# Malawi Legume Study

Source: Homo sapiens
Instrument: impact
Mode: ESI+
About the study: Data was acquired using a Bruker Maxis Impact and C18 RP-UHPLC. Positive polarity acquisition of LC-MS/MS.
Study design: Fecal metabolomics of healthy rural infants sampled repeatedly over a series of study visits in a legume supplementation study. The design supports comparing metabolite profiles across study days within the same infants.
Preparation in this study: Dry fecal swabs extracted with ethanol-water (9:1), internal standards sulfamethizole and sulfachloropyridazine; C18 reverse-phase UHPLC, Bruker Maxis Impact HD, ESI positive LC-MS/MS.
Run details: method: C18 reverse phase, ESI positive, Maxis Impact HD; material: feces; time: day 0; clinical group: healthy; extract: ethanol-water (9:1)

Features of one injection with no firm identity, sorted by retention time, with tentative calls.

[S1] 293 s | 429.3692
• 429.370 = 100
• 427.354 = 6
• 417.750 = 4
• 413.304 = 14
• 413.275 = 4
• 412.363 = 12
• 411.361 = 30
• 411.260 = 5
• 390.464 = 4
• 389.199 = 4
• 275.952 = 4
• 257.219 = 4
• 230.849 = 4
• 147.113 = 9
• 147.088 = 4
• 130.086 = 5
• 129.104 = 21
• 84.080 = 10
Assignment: By mass alone: 130.086 C6H12NO2+, 84.080 C5H10N+. Possible markers: 84.080 (lysine or pipecolate immonium).

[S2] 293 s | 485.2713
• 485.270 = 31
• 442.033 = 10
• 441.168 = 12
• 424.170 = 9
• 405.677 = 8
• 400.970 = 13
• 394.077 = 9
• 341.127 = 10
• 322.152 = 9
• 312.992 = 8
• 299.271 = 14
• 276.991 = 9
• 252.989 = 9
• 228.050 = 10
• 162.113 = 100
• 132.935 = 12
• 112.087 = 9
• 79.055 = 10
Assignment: By mass alone: 162.113 C7H16NO3+, 112.087 C5H10N3+, 79.055 C6H7+.

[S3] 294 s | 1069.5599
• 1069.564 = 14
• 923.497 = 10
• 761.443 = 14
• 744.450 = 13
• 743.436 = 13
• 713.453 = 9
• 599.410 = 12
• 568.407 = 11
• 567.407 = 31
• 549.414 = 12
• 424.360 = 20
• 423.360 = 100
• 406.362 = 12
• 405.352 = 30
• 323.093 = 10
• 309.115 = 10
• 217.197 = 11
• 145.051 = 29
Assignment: [M+H]+ of C54H84O21; probably Soyasaponin bg, CC1=C(O)C(=O)CC(OC2CC(C)(C)CC3C4=CCC5C6(C)CCC(OC7OC(C(=O)O)C(O)C(O)C7OC7OC(CO)C(O)C(O)C7OC7OC(C)C(O)C(O)C7O)C(C)(CO)C6CCC5(C)C4(C)CCC23C)O1 or a near isomer. A better scan would help confirm this.
Chance of each structure for C54H84O21 [M+H]+: 76% Soyasaponin bg, CC1=C(O)C(=O)CC(OC2CC(C)(C)CC3C4=CCC5C6(C)CCC(OC7OC(C(=O)O)C(O)C(O)C7OC7OC(CO)C(O)C(O)C7OC7OC(C)C(O)C(O)C7O)C(C)(CO)C6CCC5(C)C4(C)CCC23C)O1 | 3% CC1=C(O)C(=O)CC(OC2CC(C)(C)CC3C4=CCC5C6(C)CCC(OC7OC(CO)C(O)C(O)C7OC7OC(CO)C(O)C(O)C7OC7OC(C)C(O)C(O)C7O)C(C)(C)C6CCC5(C)C4(C)CCC23C(=O)O)O1 | 21% other
Annotated peaks: 1069.564 C54H85O21+ (precursor) | 923.497 C48H75O17+ | 761.443 C42H65O12+ | 743.436 C42H63O11+ | 599.410 C40H55O4+ | 423.360 C30H47O+ | 405.352 C30H45+

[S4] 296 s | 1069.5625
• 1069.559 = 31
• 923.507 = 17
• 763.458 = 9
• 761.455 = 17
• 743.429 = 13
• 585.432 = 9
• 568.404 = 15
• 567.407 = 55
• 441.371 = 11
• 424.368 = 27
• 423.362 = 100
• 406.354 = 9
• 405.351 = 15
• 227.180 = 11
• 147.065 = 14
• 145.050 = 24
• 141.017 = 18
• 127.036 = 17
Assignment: Tentatively Soyasaponin bg, CC1=C(O)C(=O)CC(OC2CC(C)(C)CC3C4=CCC5C6(C)CCC(OC7OC(C(=O)O)C(O)C(O)C7OC7OC(CO)C(O)C(O)C7OC7OC(C)C(O)C(O)C7O)C(C)(CO)C6CCC5(C)C4(C)CCC23C)O1 or a related isomer (C54H84O21, [M+H]+).
Chance of each structure for C54H84O21 [M+H]+: 56% Soyasaponin bg, CC1=C(O)C(=O)CC(OC2CC(C)(C)CC3C4=CCC5C6(C)CCC(OC7OC(C(=O)O)C(O)C(O)C7OC7OC(CO)C(O)C(O)C7OC7OC(C)C(O)C(O)C7O)C(C)(CO)C6CCC5(C)C4(C)CCC23C)O1 | 44% other
Annotated peaks: 1069.559 C54H85O21+ (precursor) | 763.458 C42H67O12+ | 761.455 C35H69O17+ | 441.371 C30H49O2+ | 423.362 C30H47O+ | 405.351 C30H45+ | 227.180 C17H23+ | 147.065 C6H11O4+ | 141.017 C6H5O4+

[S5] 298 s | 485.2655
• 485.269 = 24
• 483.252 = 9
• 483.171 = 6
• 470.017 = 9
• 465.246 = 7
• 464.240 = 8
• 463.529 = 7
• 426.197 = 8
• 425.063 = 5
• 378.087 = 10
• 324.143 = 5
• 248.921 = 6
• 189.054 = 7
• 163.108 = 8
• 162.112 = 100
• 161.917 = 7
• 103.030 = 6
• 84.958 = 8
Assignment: Best ion formula, uncertain: C23H43NaO7P+. Another ion of the same compound would help confirm this. Some main peaks are unassigned, so the spectrum may be mixed.

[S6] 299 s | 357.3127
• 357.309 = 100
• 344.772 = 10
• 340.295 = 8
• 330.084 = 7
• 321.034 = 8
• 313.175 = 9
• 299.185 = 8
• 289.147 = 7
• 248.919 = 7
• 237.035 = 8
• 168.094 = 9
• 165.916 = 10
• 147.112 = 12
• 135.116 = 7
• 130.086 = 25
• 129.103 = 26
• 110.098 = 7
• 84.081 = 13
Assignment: Best ion formula, uncertain: C20H41N2O3+.

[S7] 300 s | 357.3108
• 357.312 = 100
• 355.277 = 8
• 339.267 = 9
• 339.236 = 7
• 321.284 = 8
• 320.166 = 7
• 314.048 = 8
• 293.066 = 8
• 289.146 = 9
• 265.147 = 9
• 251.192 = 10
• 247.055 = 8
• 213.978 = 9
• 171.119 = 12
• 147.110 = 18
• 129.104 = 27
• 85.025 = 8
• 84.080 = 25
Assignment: Best ion formula, uncertain: C20H41N2O3+.

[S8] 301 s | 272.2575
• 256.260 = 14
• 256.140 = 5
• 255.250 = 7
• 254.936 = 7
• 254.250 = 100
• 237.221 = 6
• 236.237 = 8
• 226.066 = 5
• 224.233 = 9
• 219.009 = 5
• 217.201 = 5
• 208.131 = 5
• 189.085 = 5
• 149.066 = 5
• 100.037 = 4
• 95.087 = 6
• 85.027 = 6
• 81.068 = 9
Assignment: Best ion formula, uncertain: C16H34NO2+.

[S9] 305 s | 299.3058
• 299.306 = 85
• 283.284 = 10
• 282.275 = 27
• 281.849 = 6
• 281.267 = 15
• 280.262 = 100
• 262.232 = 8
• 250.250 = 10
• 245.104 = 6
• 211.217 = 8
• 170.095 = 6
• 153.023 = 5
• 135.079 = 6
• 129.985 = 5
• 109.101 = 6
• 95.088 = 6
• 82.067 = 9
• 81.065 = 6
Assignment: Composition C18H39N2O+; not identified further.

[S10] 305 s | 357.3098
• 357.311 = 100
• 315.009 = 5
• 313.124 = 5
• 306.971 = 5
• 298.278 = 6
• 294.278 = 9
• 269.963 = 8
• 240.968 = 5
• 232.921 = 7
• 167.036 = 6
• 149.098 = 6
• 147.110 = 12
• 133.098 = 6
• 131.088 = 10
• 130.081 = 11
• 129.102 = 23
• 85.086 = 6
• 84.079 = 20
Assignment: Tentatively Lys-C14:0, CCCCCCCCCCCCCC(=O)NC(CCCCN)C(=O)O or a related isomer (C20H40N2O3, [M+H]+).

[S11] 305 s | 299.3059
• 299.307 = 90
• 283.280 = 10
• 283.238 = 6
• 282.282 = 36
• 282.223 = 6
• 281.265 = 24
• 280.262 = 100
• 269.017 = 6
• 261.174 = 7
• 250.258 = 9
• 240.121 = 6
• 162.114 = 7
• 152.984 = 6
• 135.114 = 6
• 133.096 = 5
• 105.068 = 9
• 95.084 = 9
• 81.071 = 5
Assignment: Best ion formula, uncertain: C18H39N2O+.

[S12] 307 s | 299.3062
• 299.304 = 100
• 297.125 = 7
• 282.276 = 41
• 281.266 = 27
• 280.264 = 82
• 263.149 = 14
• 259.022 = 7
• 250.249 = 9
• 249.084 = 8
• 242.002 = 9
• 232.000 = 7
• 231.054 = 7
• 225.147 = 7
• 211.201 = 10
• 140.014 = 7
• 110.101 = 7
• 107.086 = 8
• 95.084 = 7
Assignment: Likely formula C18H38N2O ([M+H]+, ion C18H39N2O+).

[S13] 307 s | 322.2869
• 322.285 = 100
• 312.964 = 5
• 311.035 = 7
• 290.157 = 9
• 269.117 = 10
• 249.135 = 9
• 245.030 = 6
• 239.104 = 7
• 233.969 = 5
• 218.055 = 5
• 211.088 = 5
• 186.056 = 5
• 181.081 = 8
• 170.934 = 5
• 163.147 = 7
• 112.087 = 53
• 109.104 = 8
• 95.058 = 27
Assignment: Composition C19H36N3O+; not identified further. A better scan would help confirm this.

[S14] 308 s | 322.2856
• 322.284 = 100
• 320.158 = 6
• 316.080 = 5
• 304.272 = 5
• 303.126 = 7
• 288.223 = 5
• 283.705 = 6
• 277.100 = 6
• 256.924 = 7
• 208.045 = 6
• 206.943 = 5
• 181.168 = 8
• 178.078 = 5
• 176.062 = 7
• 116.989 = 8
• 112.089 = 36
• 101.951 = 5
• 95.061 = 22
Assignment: Likely formula C19H35N3O ([M+H]+, ion C19H36N3O+).

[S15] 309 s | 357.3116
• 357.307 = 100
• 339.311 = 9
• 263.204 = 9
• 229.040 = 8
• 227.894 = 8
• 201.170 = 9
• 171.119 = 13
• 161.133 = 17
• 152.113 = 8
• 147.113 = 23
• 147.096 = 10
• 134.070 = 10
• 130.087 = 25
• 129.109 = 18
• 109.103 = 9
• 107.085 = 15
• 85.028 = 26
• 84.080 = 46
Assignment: Candidate ion formulas, none certain: C20H41N2O3+ 0.41. By mass alone: 130.087 C6H12NO2+, 107.085 C8H11+, 85.028 C4H5O2+, 84.080 C5H10N+. Possible markers: 84.080 (lysine or pipecolate immonium).

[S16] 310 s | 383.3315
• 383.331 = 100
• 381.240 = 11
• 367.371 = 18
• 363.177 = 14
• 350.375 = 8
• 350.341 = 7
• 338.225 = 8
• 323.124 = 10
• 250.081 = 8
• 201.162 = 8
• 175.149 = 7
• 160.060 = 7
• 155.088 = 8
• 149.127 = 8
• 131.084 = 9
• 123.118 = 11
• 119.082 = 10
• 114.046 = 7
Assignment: Best ion formula, uncertain: C27H43O+. A better scan would help confirm this.

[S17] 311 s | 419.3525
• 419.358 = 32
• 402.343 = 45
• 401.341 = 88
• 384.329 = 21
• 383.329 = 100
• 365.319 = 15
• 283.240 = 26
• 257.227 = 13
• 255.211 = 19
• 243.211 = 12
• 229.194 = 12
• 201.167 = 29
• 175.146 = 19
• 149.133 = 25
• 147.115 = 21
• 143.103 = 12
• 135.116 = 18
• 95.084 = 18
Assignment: Composition C27H47O3+; not identified further.

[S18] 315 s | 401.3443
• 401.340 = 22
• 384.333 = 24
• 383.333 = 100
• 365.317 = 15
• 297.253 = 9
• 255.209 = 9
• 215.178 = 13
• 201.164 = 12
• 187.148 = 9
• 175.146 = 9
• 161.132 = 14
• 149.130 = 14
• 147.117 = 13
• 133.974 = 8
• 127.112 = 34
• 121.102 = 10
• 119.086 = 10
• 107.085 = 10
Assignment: Composition C27H45O2+; not identified further. A better scan would help confirm this.

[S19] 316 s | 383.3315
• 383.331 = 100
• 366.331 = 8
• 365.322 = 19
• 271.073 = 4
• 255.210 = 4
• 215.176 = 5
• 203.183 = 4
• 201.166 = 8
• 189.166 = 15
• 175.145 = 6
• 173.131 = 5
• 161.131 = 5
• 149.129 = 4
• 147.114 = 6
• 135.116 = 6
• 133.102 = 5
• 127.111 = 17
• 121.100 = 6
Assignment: Composition C27H43O+; not identified further.

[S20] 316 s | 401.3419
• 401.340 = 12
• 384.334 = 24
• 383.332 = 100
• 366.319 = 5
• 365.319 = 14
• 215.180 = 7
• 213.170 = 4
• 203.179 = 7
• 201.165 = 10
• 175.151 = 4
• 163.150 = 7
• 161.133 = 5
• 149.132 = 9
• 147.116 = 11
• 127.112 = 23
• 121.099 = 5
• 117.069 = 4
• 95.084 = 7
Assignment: Tentatively 24-oxocholesterol (LMST01010133), CC(C)C(=O)CCC(C)C1CCC2C3CC=C4CC(O)CCC4(C)C3CCC12C or a related isomer (C27H44O2, [M+H]+). Class: Steroids and steroid derivatives.
Chance of each structure for C27H44O2 [M+H]+: 26% 24-oxocholesterol (LMST01010133), CC(C)C(=O)CCC(C)C1CCC2C3CC=C4CC(O)CCC4(C)C3CCC12C | 74% other
Annotated peaks: 401.340 C27H45O2+ (precursor) | 383.332 C27H43O+ (loss of H2O) | 365.319 C27H41+ (loss of 2 H2O) | 215.180 C16H23+ | 203.179 C15H23+ | 161.133 C12H17+ | 149.132 C11H17+ | 147.116 C11H15+ | 127.112 C8H15O+

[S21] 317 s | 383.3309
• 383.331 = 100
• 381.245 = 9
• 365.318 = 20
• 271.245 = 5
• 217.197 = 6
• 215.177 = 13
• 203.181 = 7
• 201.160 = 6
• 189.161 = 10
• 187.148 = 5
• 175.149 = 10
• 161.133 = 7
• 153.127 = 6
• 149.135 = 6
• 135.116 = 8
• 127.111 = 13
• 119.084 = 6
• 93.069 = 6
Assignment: Composition C27H43O+; not identified further.

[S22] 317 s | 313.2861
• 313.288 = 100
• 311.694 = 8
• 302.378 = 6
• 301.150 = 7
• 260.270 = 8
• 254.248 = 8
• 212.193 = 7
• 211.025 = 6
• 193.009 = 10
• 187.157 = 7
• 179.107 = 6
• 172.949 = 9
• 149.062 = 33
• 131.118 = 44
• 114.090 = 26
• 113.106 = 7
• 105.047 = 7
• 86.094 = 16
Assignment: By mass alone: 131.118 C6H15N2O+, 113.106 C6H13N2+.

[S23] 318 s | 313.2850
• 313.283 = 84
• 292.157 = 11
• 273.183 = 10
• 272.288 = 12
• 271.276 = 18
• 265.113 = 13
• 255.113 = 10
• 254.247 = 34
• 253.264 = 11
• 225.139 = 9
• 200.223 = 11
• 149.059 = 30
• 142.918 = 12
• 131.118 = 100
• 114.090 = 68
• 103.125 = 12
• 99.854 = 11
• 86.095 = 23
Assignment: Likely formula C18H36N2O2 ([M+H]+, ion C18H37N2O2+).

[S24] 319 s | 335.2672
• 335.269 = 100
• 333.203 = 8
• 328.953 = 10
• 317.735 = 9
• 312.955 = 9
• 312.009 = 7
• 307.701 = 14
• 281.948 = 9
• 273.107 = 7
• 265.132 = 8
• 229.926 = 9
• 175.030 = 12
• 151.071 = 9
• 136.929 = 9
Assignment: Best ion formula, uncertain: C18H36N2NaO2+. Another ion of the same compound would help confirm this.

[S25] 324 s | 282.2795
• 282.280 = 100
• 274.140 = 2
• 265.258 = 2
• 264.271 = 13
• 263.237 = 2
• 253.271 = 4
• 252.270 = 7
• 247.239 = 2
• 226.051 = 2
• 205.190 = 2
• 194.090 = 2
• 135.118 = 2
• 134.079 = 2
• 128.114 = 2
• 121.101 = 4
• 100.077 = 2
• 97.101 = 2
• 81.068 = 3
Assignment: Composition C18H36NO+; not identified further.
